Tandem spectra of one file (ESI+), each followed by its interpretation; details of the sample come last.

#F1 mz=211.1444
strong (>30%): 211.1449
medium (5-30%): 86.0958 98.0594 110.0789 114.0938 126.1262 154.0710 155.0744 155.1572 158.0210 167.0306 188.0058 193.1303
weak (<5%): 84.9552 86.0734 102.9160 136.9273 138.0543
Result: [M+H]+ of C11H18N2O2; a weak lead is Cyclo(proline-leucine), CC(C)CC1NC(=O)C2CCCN2C1=O or something close to it. RT = 314 s

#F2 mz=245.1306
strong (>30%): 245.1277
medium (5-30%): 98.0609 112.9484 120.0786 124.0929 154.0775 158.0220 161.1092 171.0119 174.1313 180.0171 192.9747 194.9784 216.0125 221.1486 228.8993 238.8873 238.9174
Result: Ion formula probably C14H17N2O2+. A better scan would help confirm this. Much of the strong signal is not assigned to this ion. RT = 402 s

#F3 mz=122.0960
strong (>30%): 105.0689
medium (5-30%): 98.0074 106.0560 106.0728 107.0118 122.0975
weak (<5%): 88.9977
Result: The ion is C8H12N+. A better scan would help confirm this. RT = 389 s.
Fragment ions: 105.0689: C8H9+ (loss of NH3); 122.0975: precursor

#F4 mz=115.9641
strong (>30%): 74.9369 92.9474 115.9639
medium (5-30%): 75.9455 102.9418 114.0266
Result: Likely inorganic or metal-containing ion. A better scan would help confirm this. RT = 400 s

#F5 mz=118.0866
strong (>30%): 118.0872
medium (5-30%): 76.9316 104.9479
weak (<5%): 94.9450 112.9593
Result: Ion formula probably C5H12NO2+. RT = 355 s

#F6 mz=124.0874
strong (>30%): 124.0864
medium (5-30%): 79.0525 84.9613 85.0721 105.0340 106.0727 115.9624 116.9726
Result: Ion formula probably C6H10N3+. A better scan would help confirm this. RT = 384 s

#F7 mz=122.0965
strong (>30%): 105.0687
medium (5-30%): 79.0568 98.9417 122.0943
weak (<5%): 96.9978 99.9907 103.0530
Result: The ion is C8H12N+. Class: Benzene and substituted derivatives. A better scan would help confirm this. RT = 325 s.
Fragment ions: 105.0687: C8H9+ (loss of NH3)

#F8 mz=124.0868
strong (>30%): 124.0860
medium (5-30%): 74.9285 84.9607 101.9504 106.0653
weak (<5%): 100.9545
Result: Ion formula probably C6H10N3+. RT = 340 s

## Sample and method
Source given for the study: Escherichia coli
Acquired on: maXis 4G
Preparation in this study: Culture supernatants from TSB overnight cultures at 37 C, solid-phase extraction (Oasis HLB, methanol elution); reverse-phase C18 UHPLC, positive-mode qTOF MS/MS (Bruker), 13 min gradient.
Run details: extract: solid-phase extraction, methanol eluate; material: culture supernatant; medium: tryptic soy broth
Title: AMG Bloom Attack
